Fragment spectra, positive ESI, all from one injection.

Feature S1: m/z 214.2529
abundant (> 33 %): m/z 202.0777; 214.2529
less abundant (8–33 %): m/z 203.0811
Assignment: Tentative composition C14H32N+. Some main peaks are unassigned, so the spectrum may be mixed. Observed at 8.8 min.

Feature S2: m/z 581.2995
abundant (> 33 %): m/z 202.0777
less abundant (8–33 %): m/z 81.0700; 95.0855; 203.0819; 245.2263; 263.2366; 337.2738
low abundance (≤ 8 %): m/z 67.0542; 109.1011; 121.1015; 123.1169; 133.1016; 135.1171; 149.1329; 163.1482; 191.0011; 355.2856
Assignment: Tentative composition C27H49O11S+. Observed at 8.8 min.
Fragment ions: 67.0542: C5H7+; 81.0700: C6H9+; 95.0855: C7H11+; 109.1011: C8H13+; 121.1015: C9H13+; 123.1169: C9H15+; 133.1016: C10H13+; 135.1171: C10H15+; 149.1329: C11H17+; 163.1482: C12H19+; 191.0011: C6H7O5S+; 245.2263: C18H29+; 263.2366: C18H31O+; 337.2738: C21H37O3+

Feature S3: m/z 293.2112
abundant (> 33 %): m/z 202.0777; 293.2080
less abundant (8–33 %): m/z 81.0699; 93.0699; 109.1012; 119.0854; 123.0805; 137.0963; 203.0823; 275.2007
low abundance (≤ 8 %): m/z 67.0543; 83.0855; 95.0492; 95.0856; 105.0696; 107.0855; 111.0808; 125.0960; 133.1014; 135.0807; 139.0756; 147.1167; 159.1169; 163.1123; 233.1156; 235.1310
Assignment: Ion formula C18H29O3+; adduct and structure open. Observed at 8.8 min.

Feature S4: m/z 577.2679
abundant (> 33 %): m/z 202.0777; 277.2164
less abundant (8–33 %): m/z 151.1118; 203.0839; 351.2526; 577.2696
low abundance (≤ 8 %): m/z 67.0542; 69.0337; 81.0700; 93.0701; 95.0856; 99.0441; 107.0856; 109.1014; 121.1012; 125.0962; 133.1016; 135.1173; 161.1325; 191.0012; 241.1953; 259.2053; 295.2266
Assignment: Tentative formulas, best first: C27H45O11S+ (score 0.37, explains 89%). Low-mass fragments fit 161.1325 C12H17+, 151.1118 C10H15O+, 133.1016 C10H13+, 109.1014 C8H13+, 107.0856 C8H11+, 95.0856 C7H11+, 93.0701 C7H9+, 81.0700 C6H9+. Observed at 8.8 min.

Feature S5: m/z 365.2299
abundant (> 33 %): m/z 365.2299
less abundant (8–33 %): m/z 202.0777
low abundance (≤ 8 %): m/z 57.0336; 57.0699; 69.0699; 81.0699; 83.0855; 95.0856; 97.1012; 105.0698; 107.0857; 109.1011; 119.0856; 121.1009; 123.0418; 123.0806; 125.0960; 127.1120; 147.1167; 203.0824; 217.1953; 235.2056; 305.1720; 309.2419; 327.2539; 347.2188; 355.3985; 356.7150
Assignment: Tentative composition C19H34NaO5+. Observed at 8.8 min.

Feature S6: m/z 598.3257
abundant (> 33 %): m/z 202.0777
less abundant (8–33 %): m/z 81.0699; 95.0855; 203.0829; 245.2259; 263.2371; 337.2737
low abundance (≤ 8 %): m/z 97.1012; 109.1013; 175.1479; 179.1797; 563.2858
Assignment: A weak lead: SQMG 18:2, C27H48O11S, [M+NH4]+. This ion alone may not settle the call. Observed at 8.8 min.
Fragment ions: 81.0699: C6H9+; 95.0855: C7H11+; 97.1012: C7H13+; 109.1013: C8H13+; 175.1479: C13H19+; 179.1797: C13H23+; 245.2259: C18H29+; 263.2371: C18H31O+; 337.2737: C21H37O3+

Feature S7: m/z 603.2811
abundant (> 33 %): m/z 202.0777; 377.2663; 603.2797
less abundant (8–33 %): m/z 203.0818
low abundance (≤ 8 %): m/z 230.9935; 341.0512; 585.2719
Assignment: A weak lead: SQMG 18:2, C27H48O11S, [M+Na]+. Observed at 8.8 min.
Fragment ions: 230.9935: C6H8NaO6S+; 341.0512: C9H18NaO10S+; 377.2663: C21H38NaO4+; 585.2719: C27H46NaO10S+ (loss of H2O); 603.2797: C27H48NaO11S+ precursor

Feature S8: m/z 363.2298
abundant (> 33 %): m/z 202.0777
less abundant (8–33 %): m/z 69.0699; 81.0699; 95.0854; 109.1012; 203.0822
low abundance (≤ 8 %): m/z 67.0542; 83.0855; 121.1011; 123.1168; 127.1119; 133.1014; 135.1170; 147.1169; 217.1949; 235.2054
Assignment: Low-mass fragments fit 147.1169 C11H15+, 135.1170 C10H15+, 127.1119 C8H15O+, 121.1011 C9H13+, 109.1012 C8H13+, 95.0854 C7H11+, 83.0855 C6H11+, 81.0699 C6H9+, 69.0699 C5H9+, 67.0542 C5H7+. Observed at 8.8 min.

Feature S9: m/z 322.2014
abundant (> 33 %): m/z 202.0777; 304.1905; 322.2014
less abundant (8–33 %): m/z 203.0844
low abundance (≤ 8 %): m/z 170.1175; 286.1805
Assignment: Tentative composition C18H28NO4+. This ion alone may not settle the call. Observed at 8.8 min.

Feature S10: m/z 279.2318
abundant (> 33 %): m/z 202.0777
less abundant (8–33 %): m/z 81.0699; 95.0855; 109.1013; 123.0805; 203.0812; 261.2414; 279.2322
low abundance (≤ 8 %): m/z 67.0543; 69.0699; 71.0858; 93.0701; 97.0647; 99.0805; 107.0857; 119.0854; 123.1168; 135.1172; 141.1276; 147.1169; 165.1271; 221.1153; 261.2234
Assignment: Ion formula C18H31O2+; adduct and structure open. Observed at 8.8 min.

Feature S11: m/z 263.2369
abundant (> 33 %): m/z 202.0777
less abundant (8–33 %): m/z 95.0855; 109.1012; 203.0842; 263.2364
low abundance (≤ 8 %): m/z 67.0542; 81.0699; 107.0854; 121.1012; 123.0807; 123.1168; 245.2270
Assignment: C18H31O+; most likely C18H30O as [M+H]+. No structure assigned. Observed at 8.8 min.

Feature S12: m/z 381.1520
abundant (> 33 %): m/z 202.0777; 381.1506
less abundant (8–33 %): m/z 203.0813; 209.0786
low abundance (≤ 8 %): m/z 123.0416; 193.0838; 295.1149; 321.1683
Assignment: No annotation. Observed at 8.8 min.

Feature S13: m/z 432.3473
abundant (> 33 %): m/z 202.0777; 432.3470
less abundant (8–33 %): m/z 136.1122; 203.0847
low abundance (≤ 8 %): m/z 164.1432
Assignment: Low-mass fragments fit 164.1432 C11H18N+, 136.1122 C9H14N+. Observed at 8.9 min.

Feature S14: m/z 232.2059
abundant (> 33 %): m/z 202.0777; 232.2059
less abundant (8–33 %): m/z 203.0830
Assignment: Tentative composition C16H26N+. This ion alone may not settle the call. Some main peaks are unassigned, so the spectrum may be mixed. Observed at 8.9 min.

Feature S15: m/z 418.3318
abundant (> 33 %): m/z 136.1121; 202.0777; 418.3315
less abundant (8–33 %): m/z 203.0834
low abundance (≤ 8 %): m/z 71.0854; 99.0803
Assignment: Tentative formulas, best first: C26H44NO3+ (score 0.68, explains 54%). If right, neutral C26H43NO3, [M+H]+. Under C26H44NO3+: peaks explained: 136.1121 C9H14N+, 99.0803 C6H11O+, 71.0854 C5H11+. Observed at 8.9 min.

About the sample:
Listed for the study as a whole: Synechococcus, environmental samples
MS platform: Orbitrap Exploris 480
Study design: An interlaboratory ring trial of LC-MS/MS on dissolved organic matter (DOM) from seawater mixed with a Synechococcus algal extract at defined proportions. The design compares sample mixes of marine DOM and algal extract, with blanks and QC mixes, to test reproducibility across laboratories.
Material: algal extract only
Method: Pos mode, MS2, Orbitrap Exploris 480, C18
Data set: DOM Interlab Ring Trial LCMS - Lab 26
Keywords: LCMS, DOM, Algal, Interlab
